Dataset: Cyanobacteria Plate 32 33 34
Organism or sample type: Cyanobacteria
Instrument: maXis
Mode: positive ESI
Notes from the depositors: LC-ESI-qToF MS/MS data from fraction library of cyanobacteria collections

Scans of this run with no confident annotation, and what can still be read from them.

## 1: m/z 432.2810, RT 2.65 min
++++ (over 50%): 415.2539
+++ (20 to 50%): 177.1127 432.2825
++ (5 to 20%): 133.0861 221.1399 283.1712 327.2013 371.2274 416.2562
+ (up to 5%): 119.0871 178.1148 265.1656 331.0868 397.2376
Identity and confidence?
Likely Nonaethylene glycol, OCCOCCOCCOCCOCCOCCOCCOCCOCCO (C18H38O10, [M+NH4]+).
Chance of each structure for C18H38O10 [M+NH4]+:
Nonaethylene glycol, OCCOCCOCCOCCOCCOCCOCCOCCOCCO (0.85)
other (0.15)
Peak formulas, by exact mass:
133.0861 C6H13O3+ from *CCOCCOCCO
177.1127 C8H17O4+ from *CCOCCOCCOCCO
221.1399 C13H19NO2+•
327.2013 C14H31O8+ from *OCCOCCOCCOCCOCCOCCOCCO
371.2274 C16H35O9+ from *OCCOCCOCCOCCOCCOCCOCCOCCO
415.2539 C18H39O10+ (NH3 lost)
432.2825 C18H42NO10+ (precursor)

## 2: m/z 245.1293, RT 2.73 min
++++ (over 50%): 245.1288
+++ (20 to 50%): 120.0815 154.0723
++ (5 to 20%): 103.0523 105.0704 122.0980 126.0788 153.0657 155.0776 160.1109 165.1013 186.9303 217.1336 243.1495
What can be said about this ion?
C14H17N2O2+; most likely C14H16N2O2 as [M+H]+. No structure assigned.

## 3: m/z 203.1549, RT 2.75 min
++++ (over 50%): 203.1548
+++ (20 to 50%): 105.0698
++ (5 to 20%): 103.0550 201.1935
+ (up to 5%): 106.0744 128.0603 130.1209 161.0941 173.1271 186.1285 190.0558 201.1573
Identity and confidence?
Losses from the precursor: NH3 to 186.1285. Formula candidates: C13H19N2+ (score 0.92, explains 42%). If right, neutral C13H18N2, [M+H]+. Assuming C13H19N2+: fragment formulas: 186.1285 C13H16N+, 105.0698 C8H9+, 103.0550 C8H7+. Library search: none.

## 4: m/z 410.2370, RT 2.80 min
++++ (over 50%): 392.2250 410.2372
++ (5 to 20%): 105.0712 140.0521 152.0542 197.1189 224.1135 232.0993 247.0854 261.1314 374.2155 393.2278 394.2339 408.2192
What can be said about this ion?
Ion formula probably C22H36NO4S+.
Peak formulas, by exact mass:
140.0521 C7H10NS+
197.1189 C14H15N+•
232.0993 C10H18NO3S+ (C12H18O lost)
261.1314 C16H21OS+ (C6H15NO3 lost)
374.2155 C22H32NO2S+ (2 H2O lost)
392.2250 C22H34NO3S+ (H2O lost)
410.2372 C22H36NO4S+ (precursor)

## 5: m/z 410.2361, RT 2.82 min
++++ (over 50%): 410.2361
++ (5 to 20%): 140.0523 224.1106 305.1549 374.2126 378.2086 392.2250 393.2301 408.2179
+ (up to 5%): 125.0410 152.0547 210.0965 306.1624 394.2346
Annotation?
Ion formula probably C22H36NO4S+.
Peak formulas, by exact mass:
125.0410 C7H9S+
140.0523 C7H10NS+
224.1106 C12H18NOS+ (C10H18O3 lost)
305.1549 C18H25O2S+ (C4H11NO2 lost)
374.2126 C22H32NO2S+ (2 H2O lost)
378.2086 C21H32NO3S+ (CH4O lost)
392.2250 C22H34NO3S+ (H2O lost)
410.2361 C22H36NO4S+ (precursor)

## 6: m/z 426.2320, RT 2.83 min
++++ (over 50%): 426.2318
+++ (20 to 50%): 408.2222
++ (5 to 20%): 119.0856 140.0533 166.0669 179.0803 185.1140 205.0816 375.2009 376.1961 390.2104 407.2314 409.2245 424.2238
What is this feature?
Ion formula probably C22H36NO5S+. A better scan would help confirm this.

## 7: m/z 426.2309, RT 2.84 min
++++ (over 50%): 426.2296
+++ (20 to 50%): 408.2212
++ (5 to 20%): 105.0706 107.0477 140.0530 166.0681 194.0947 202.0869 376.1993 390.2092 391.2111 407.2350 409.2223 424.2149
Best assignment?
Ion formula probably C22H36NO5S+. A better scan would help confirm this.
Peak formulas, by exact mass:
105.0706 C8H9+
140.0530 C7H10NS+
166.0681 C9H12NS+
194.0947 C11H14O3+•
202.0869 C12H12NO2+
390.2092 C22H32NO3S+ (2 H2O lost)
408.2212 C22H34NO4S+ (H2O lost)
426.2296 C22H36NO5S+ (precursor)

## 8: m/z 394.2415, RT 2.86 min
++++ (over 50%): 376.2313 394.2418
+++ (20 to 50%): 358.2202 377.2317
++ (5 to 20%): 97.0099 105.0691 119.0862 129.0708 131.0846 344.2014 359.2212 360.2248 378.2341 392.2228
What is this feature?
Ion formula probably C22H36NO3S+. A better scan would help confirm this.
Peak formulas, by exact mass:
97.0099 C5H5S+
105.0691 C8H9+
119.0862 C9H11+
129.0708 C10H9+
131.0846 C10H11+
358.2202 C22H32NOS+ (2 H2O lost)
376.2313 C22H34NO2S+ (H2O lost)
394.2418 C22H36NO3S+ (precursor)

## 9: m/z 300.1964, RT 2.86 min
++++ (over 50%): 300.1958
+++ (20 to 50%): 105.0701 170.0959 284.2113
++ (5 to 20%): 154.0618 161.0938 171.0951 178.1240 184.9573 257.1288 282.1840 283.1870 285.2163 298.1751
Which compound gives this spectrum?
C19H26NO2+; most likely C19H25NO2 as [M+H]+. No structure assigned.

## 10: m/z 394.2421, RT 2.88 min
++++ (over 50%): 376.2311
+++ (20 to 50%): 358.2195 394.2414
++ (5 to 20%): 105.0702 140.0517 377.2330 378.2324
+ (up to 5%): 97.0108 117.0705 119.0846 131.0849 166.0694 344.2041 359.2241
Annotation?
Ion formula probably C22H36NO3S+. A better scan would help confirm this.
Peak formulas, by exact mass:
97.0108 C5H5S+
105.0702 C8H9+
140.0517 C7H10NS+
344.2041 C21H30NOS+ (CH6O2 lost)
358.2195 C22H32NOS+ (2 H2O lost)
376.2311 C22H34NO2S+ (H2O lost)
394.2414 C22H36NO3S+ (precursor)

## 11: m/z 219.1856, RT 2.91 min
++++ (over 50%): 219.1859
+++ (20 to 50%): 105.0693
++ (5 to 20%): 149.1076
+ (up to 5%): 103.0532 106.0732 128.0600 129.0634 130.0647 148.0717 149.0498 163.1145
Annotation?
Ion formula probably C14H23N2+. This spectrum alone may not be enough to confirm it.
Peak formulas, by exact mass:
103.0532 C8H7+ (C6H16N2 lost)
105.0693 C8H9+ (C6H14N2 lost)
149.1076 C9H13N2+ (C5H10 lost)
219.1859 C14H23N2+ (precursor)

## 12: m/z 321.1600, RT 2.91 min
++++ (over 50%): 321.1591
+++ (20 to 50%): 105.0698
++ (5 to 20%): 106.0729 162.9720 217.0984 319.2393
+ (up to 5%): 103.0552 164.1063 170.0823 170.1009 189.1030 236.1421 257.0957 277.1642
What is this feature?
C20H21N2O2+; most likely C20H20N2O2 as [M+H]+. No structure assigned.
Peak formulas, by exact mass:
103.0552 C8H7+
105.0698 C8H9+
164.1063 C10H14NO+ (C10H7NO lost)
189.1030 C11H13N2O+ (C9H8O lost)
217.0984 C12H13N2O2+ (C8H8 lost)
236.1421 C17H18N+ (C3H3NO2 lost)
257.0957 C19H13O+ (CH8N2O lost)
321.1591 C20H21N2O2+ (precursor)

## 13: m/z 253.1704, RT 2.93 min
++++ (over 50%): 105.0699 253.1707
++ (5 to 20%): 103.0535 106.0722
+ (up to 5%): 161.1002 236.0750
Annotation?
C17H21N2+; most likely C17H20N2 as [M+H]+. No structure assigned. A better scan would help confirm this.
Peak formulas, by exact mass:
103.0535 C8H7+ (C9H14N2 lost)
105.0699 C8H9+ (C9H12N2 lost)
253.1707 C17H21N2+ (precursor)

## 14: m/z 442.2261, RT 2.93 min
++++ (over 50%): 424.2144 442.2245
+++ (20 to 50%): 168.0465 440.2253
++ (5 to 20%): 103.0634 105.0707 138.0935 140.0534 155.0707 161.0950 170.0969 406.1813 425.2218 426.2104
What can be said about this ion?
Losses from the precursor: H2O to 424.2144. By mass alone: 170.0969 C12H12N+, 155.0707 C8H11O3+, 105.0707 C8H9+. Formula candidates: C22H36NO6S+ (score 0.43, explains 72%). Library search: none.

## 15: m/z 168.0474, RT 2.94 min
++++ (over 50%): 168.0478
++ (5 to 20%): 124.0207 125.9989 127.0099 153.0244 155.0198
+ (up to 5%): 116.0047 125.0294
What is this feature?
Ion formula probably C8H10NOS+. A better scan would help confirm this.

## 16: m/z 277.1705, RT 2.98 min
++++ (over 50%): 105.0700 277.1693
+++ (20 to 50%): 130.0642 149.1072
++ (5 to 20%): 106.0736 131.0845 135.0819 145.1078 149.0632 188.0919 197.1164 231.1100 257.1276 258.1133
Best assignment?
Ion formula probably C19H21N2+.
Peak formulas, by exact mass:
105.0700 C8H9+ (C11H12N2 lost)
130.0642 C9H8N+ (C10H13N lost)
131.0845 C10H11+ (C9H10N2 lost)
149.1072 C9H13N2+ (C10H8 lost)
277.1693 C19H21N2+ (precursor)

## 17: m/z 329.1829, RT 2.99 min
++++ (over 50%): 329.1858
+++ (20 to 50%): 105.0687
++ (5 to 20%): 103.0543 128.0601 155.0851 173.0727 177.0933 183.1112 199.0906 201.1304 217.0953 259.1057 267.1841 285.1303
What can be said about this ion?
By mass alone: 103.0543 C8H7+. Formula: undetermined. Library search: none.

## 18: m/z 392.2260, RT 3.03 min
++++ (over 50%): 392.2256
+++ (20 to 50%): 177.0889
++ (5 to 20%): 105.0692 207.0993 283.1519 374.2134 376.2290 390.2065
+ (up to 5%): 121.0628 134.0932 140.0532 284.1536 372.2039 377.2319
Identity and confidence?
Losses from the precursor: H2O to 374.2134. By mass alone: 105.0692 C8H9+. Formula: undetermined. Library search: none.

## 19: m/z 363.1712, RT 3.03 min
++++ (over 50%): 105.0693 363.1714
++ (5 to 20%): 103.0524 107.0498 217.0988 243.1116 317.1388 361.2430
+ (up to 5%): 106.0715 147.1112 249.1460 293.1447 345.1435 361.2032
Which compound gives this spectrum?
C22H23N2O3+; most likely C22H22N2O3 as [M+H]+. No structure assigned.
Peak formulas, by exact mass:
105.0693 C8H9+
107.0498 C7H7O+
243.1116 C14H15N2O2+ (C8H8O lost)
317.1388 C21H19NO2+•
363.1714 C22H23N2O3+ (precursor)

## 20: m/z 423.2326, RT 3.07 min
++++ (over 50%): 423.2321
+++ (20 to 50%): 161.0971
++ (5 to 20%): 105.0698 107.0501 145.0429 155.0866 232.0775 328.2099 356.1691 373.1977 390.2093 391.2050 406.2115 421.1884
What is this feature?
Losses from the precursor: CH4O to 391.2050. By mass alone: 107.0501 C7H7O+, 105.0698 C8H9+. Formula: undetermined. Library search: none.

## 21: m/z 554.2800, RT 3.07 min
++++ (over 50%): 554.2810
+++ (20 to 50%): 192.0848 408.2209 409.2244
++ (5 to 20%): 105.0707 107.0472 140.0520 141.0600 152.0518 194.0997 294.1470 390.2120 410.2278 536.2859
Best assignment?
Losses from the precursor: C6H10O4 to 408.2209. By mass alone: 105.0707 C8H9+. Formula: undetermined. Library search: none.

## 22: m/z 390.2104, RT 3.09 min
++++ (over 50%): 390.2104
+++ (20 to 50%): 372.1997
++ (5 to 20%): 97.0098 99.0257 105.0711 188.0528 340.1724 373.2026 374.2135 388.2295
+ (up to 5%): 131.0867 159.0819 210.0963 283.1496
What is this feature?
Losses from the precursor: H2O to 372.1997. Formula: undetermined. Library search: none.

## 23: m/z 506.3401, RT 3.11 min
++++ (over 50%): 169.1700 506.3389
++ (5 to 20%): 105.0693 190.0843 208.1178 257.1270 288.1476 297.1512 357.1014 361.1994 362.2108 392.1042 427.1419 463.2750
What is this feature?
By mass alone: 169.1700 C10H21N2+, 105.0693 C8H9+. Formula: undetermined. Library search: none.

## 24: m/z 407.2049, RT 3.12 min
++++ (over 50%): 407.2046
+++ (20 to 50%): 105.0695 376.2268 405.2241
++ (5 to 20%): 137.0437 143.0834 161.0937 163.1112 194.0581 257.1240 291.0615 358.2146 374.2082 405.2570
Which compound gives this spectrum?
By mass alone: 105.0695 C8H9+. Formula: undetermined. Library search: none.

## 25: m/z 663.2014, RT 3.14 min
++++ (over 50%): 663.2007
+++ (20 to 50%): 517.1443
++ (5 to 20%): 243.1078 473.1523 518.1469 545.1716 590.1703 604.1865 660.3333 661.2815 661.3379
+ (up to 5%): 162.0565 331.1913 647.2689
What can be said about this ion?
Losses from the precursor: C6H10O4 to 517.1443. Formula: undetermined. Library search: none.

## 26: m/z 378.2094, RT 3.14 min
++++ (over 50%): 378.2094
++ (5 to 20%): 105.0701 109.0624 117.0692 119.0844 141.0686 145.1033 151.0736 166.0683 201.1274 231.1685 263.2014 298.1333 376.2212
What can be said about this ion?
By mass alone: 117.0692 C9H9+, 105.0701 C8H9+. Formula: undetermined. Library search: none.

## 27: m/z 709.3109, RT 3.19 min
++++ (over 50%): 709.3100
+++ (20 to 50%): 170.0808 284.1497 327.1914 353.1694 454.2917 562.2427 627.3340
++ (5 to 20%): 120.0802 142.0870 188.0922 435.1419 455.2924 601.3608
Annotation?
By mass alone: 142.0870 C7H12NO2+, 120.0802 C8H10N+. Possible markers: 120.0802 (phenylalanine immonium). Formula: undetermined. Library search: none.

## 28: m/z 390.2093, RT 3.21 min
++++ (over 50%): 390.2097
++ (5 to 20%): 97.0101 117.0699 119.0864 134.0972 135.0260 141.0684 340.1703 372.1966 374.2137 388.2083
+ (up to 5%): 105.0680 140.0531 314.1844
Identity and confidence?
Losses from the precursor: H2O to 372.1966. By mass alone: 134.0972 C9H12N+, 119.0864 C9H11+, 117.0699 C9H9+. Formula: undetermined. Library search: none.

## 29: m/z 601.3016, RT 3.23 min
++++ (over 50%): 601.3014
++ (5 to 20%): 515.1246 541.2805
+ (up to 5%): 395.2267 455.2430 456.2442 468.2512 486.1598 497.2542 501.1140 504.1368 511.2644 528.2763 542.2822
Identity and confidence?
Losses from the precursor: C2H4O2 to 541.2805, C6H10O4 to 455.2430. Formula: undetermined. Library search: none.
